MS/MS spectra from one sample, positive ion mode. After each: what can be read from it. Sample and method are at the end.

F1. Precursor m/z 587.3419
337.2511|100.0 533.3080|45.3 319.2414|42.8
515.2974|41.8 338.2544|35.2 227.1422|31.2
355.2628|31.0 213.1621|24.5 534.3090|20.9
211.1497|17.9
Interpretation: Ion formula probably C30H51O11+. Class: Steroids and steroid derivatives. It comes off at 4.4 min.
Peak formulas, by exact mass: 211.1497 C16H19+; 213.1621 C16H21+; 227.1422 C16H19O+; 319.2414 C24H31+; 515.2974 C30H43O7+ loss of H8O4; 533.3080 C30H45O8+ loss of 3 H2O

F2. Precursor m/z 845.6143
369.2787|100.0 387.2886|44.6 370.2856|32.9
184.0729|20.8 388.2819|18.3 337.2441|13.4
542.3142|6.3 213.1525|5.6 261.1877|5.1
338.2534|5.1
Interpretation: Ion formula probably C50H85O10+. It comes off at 5.7 min.
Peak formulas, by exact mass: 369.2787 C25H37O2+; 387.2886 C25H39O3+

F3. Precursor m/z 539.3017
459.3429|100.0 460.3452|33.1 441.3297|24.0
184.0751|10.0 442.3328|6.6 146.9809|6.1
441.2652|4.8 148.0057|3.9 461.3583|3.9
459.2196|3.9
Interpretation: Likely formula C27H48O7S ([M+Na]+, ion C27H48NaO7S+). Class: Steroids and steroid derivatives. It comes off at 5.4 min.
Peak formulas, by exact mass: 441.3297 C27H46NaO3+ loss of H2O4S; 459.3429 C27H48NaO4+ loss of SO3

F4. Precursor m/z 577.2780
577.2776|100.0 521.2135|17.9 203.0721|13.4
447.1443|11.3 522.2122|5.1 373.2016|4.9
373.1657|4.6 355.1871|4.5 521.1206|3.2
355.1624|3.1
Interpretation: Likely formula C32H42O8 ([M+Na]+, ion C32H42NaO8+). This scan alone may not settle the call. It comes off at 7.7 min.
Peak formulas, by exact mass: 203.0721 C12H11O3+; 355.1624 C23H24NaO2+; 447.1443 C24H24NaO7+; 521.2135 C28H34NaO8+ loss of C4H8; 577.2776 C32H42NaO8+ (precursor)

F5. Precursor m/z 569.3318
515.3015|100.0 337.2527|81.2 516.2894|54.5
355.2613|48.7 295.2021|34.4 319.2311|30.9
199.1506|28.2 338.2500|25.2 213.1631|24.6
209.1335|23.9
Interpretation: Ion formula probably C30H49O10+. Class: Steroids and steroid derivatives. It comes off at 4.5 min.
Chance of each structure for C30H48O10 [M+H]+: CC(CCC(=O)OC1CC(O)C(O)C(C(=O)O)O1)C1CCC2C3C(O)CC4CC(O)CCC4(C)C3CC(O)C12C (0.20); none of these (0.80)
Peak formulas, by exact mass: 209.1335 C16H17+; 213.1631 C16H21+; 295.2021 C21H27O+; 355.2613 C24H35O2+; 515.3015 C30H43O7+ loss of 3 H2O

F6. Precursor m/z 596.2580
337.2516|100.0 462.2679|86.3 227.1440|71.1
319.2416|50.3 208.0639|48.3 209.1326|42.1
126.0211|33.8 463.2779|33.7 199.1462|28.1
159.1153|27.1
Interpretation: [M+H]+ of C26H45NO10S2; a weak lead is 3-Sulfocholyltaurine, CC(CCC(=O)NCCS(=O)(=O)O)C1CCC2C3C(O)CC4CC(OS(=O)(=O)O)CCC4(C)C3CC(O)C12C or something close to it. Class: Steroids and steroid derivatives. It comes off at 4.0 min.
Chance of each structure for C26H45NO10S2 [M+H]+: 3-Sulfocholyltaurine, CC(CCC(=O)NCCS(=O)(=O)O)C1CCC2C3C(O)CC4CC(OS(=O)(=O)O)CCC4(C)C3CC(O)C12C (0.40); CC(CCC(=O)NCCS(=O)(=O)O)C1CCC2C3C(OS(=O)(=O)O)CC4CC(O)CCC4(C)C3CC(O)C12C (0.13); CC(CCC(=O)NCCS(=O)(=O)O)C1CCC2C3C(OS(=O)(=O)O)C(O)C4CC(O)CCC4(C)C3CCC12C (0.06); none of these (0.41)
Peak formulas, by exact mass: 126.0211 C2H8NO3S+; 159.1153 C12H15+; 199.1462 C15H19+; 208.0639 C7H14NO4S+; 209.1326 C16H17+; 337.2516 C24H33O+

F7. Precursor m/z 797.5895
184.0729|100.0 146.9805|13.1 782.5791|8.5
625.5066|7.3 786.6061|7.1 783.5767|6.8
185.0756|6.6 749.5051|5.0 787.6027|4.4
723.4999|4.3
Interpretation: Ion formula probably C45H83NO8P+. It comes off at 6.8 min.

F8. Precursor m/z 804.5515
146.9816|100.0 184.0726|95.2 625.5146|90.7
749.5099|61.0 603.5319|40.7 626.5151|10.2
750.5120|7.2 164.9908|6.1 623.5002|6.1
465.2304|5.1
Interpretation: Ion formula probably C46H79NO8P+. This scan alone may not settle the call. It comes off at 7.5 min.

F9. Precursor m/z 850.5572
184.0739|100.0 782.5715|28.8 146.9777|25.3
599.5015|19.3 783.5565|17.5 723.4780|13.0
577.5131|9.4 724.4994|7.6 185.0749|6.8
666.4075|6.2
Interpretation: Tentatively the lipid PS 41:6 (C47H80NO10P, [M+H]+). It comes off at 6.8 min.
Peak formulas, by exact mass: 599.5015 C39H67O4+; 666.4075 C36H61NO8P+; 783.5565 C44H80O9P+ loss of C3HNO

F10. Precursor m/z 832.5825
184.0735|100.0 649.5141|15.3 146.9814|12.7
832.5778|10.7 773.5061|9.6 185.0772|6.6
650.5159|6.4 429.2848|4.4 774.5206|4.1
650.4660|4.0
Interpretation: Ion formula probably C46H84NNaO8P+. Class: Glycerophospholipids. It comes off at 6.6 min.
Peak formulas, by exact mass: 146.9814 C2H5NaO4P+; 773.5061 C43H75NaO8P+ loss of C3H9N; 832.5778 C46H84NNaO8P+ (precursor)

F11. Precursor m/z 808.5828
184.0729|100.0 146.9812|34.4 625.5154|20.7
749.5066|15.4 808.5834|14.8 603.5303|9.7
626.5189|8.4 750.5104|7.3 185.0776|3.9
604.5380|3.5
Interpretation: Tentatively the lipid PC 38:5 (C46H82NO8P, [M+H]+). This scan alone may not settle the call. It comes off at 6.9 min.
Peak formulas, by exact mass: 749.5066 C43H74O8P+ loss of C3H9N

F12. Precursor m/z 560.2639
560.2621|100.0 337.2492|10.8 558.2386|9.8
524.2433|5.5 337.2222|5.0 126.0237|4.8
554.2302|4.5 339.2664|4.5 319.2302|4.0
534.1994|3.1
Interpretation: Mass differences fit 2 H2O to 524.2433. No formula scored well. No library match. It comes off at 4.4 min.

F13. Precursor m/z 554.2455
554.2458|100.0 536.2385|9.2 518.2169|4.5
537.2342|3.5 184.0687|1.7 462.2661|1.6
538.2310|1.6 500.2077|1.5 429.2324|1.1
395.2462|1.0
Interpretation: Ion formula probably C29H36N3O8+. This scan alone may not settle the call. It comes off at 4.3 min.
Peak formulas, by exact mass: 395.2462 C28H31N2+; 536.2385 C29H34N3O7+ loss of H2O; 554.2458 C29H36N3O8+ (precursor)

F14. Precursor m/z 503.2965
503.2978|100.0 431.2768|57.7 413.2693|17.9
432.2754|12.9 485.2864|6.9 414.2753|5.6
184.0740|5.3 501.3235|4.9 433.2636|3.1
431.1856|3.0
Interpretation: Likely formula C27H44O7 ([M+Na]+, ion C27H44NaO7+). Another ion of the same compound would help confirm this. It comes off at 5.3 min.
Peak formulas, by exact mass: 485.2864 C27H42NaO6+ loss of H2O; 503.2978 C27H44NaO7+ (precursor)

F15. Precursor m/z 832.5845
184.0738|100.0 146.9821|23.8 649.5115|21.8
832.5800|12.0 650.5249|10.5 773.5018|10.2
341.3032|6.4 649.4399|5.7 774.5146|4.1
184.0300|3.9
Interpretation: Ion formula probably C46H84NNaO8P+. Class: Glycerophospholipids. It comes off at 6.7 min.
Peak formulas, by exact mass: 146.9821 C2H5NaO4P+; 341.3032 C21H41O3+; 773.5018 C43H75NaO8P+ loss of C3H9N; 832.5800 C46H84NNaO8P+ (precursor)

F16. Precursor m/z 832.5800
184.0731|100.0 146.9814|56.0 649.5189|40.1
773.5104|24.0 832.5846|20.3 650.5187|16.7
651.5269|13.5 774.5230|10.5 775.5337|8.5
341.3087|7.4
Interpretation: Ion formula probably C46H84NNaO8P+. Class: Glycerophospholipids. It comes off at 8.3 min.
Peak formulas, by exact mass: 146.9814 C2H5NaO4P+; 773.5104 C43H75NaO8P+ loss of C3H9N; 832.5846 C46H84NNaO8P+ (precursor)

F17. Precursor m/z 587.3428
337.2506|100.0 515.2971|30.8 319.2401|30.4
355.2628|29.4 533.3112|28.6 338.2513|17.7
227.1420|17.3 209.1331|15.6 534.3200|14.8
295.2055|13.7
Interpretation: Ion formula probably C30H51O11+. It comes off at 4.4 min.
Peak formulas, by exact mass: 209.1331 C16H17+; 227.1420 C16H19O+; 295.2055 C21H27O+; 319.2401 C24H31+; 515.2971 C30H43O7+ loss of H8O4; 533.3112 C30H45O8+ loss of 3 H2O

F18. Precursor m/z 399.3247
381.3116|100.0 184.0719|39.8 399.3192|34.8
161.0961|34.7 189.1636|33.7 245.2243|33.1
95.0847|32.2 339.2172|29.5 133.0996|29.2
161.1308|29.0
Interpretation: Mass differences fit H2O to 381.3116. No formula scored well. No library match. It comes off at 7.2 min.

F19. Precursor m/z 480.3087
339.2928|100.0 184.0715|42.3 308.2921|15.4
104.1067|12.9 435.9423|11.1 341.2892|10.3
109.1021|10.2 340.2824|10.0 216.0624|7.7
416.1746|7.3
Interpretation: The ion is C23H47NO7P+. It comes off at 6.0 min.

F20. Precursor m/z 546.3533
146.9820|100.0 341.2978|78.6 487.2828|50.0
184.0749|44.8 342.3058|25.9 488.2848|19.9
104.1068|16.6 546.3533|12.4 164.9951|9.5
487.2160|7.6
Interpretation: Probably LPC 18:0, C26H54NO7P, as [M+Na]+. It comes off at 6.3 min.
Peak formulas, by exact mass: 104.1068 C5H14NO+; 146.9820 C2H5NaO4P+; 487.2828 C23H45NaO7P+ loss of C3H9N; 546.3533 C26H54NNaO7P+ (precursor)

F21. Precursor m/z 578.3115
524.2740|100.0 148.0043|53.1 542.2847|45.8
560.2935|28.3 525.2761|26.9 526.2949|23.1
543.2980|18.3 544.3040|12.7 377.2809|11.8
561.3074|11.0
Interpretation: Likely formula C29H49NO7S ([M+Na]+, ion C29H49NNaO7S+). It comes off at 4.9 min.
Chance of each structure for C29H49NO7S [M+Na]+: CC(=CCCC(C)C1CCC2C3C(O)CC4CC(O)CCC4(C)C3CC(O)C12C)C(=O)NCCS(=O)(=O)O (in silico) (0.14); none of these (0.86)

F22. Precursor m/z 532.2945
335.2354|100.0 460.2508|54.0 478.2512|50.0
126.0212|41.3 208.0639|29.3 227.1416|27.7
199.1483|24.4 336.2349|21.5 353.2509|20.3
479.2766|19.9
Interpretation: Likely formula C26H45NO8S ([M+H]+, ion C26H46NO8S+). Class: Steroids and steroid derivatives. This scan alone may not settle the call. It comes off at 4.0 min.
Chance of each structure for C26H45NO8S [M+H]+: CC(CC(O)C(=O)NCCS(=O)(=O)O)C1CC(O)C2C3C(O)CC4CC(O)CCC4(C)C3CCC12C (0.08); CC(CC(O)C(=O)NCCS(=O)(=O)O)C1CCC2C3C(O)C(O)C4CC(O)CCC4(C)C3CCC12C (in silico) (0.07); none of these (0.85)
Peak formulas, by exact mass: 126.0212 C2H8NO3S+; 199.1483 C15H19+; 208.0639 C7H14NO4S+; 227.1416 C16H19O+; 335.2354 C24H31O+; 460.2508 C26H38NO4S+ loss of H8O4; 478.2512 C22H40NO8S+ loss of C4H6

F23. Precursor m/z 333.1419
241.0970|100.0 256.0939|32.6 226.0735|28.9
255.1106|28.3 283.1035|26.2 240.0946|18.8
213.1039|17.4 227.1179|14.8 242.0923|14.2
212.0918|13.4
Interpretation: Ion formula probably C17H21N2O5+. Another ion of the same compound would help confirm this. It comes off at 3.8 min.
Peak formulas, by exact mass: 212.0918 C10H14NO4+; 213.1039 C13H13N2O+; 227.1179 C14H15N2O+; 241.0970 C14H13N2O2+ loss of C3H8O3; 255.1106 C15H15N2O2+ loss of C2H6O3; 256.0939 C15H14NO3+ loss of C2H7NO2

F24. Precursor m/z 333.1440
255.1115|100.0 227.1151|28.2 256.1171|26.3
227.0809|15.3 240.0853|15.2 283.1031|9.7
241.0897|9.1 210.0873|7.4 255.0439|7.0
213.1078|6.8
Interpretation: Likely formula C17H20N2O5 ([M+H]+, ion C17H21N2O5+). It comes off at 3.7 min.
Peak formulas, by exact mass: 227.0809 C13H11N2O2+; 240.0853 C11H14NO5+ loss of C6H7N; 255.1115 C15H15N2O2+ loss of C2H6O3

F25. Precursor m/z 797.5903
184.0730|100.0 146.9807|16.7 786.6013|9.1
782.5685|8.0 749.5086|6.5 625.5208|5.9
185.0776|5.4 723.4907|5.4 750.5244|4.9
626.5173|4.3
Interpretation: Ion formula probably C45H83NO8P+. It comes off at 7.1 min.

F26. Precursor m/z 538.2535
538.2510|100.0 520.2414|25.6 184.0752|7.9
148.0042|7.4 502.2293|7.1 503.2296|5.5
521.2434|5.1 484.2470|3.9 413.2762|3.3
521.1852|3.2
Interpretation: Mass differences fit H2O to 520.2414, 2 H2O to 502.2293. No formula scored well. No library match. It comes off at 4.8 min.

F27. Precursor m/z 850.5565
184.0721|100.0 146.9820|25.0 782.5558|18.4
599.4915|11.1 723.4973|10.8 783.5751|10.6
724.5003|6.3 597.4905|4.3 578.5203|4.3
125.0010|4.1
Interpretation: Ion formula probably C45H82NNaO10P+. Another ion of the same compound would help confirm this. It comes off at 7.4 min.
Peak formulas, by exact mass: 146.9820 C2H5NaO4P+

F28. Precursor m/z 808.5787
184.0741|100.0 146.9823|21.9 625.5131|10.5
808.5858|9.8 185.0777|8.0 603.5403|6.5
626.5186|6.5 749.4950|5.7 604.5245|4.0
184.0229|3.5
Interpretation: Probably PC 38:5, C46H82NO8P, as [M+H]+. This scan alone may not settle the call. It comes off at 5.9 min.
Peak formulas, by exact mass: 146.9823 C4H4O4P+; 808.5858 C46H83NO8P+ (precursor)

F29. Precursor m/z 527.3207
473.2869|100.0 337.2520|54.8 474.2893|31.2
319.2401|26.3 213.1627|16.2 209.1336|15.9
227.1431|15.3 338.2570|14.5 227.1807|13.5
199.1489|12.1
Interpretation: Ion formula probably C28H48NO6S+. What was isolated is the M+1 isotope of that ion. It comes off at 4.7 min.

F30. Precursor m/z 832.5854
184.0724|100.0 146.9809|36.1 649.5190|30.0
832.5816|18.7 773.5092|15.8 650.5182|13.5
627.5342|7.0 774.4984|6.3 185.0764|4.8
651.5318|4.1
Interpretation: Ion formula probably C46H84NNaO8P+. Class: Glycerophospholipids. It comes off at 7.8 min.
Peak formulas, by exact mass: 146.9809 C2H5NaO4P+; 773.5092 C43H75NaO8P+ loss of C3H9N; 774.4984 C42H74NNaO8P+ loss of C4H10; 832.5816 C46H84NNaO8P+ (precursor)

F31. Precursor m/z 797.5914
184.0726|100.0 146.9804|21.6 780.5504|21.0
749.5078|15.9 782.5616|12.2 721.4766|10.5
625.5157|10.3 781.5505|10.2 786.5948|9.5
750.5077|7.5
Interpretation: Ion formula probably C45H83NO8P+. What was isolated is the M+1 isotope of that ion. It comes off at 8.2 min.

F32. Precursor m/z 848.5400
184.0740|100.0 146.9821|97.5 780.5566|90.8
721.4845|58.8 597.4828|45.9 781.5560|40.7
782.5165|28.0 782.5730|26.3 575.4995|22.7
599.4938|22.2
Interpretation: Ion formula probably C45H80NNaO10P+. Another ion of the same compound would help confirm this. It comes off at 8.1 min.
Peak formulas, by exact mass: 146.9821 C2H5NaO4P+

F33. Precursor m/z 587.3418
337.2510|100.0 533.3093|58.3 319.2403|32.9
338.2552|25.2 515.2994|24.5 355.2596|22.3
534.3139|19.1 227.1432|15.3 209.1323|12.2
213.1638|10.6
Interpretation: Ion formula probably C30H51O11+. It comes off at 4.5 min.

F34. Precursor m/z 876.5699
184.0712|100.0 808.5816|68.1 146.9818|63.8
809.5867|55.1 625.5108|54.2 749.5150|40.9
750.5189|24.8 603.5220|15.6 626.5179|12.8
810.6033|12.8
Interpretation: Ion formula probably C47H84NNaO10P+. Another ion of the same compound would help confirm this. It comes off at 7.3 min.
Peak formulas, by exact mass: 146.9818 C2H5NaO4P+

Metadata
Source given for the study: animalia
MS platform: maXis
Preparation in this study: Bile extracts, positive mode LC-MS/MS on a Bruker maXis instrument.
Material: bile
Method: positive mode LC-MS/MS, maXis
Title: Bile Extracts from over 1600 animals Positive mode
Tags: Bile Acids, Animals, Bile Salts
Repository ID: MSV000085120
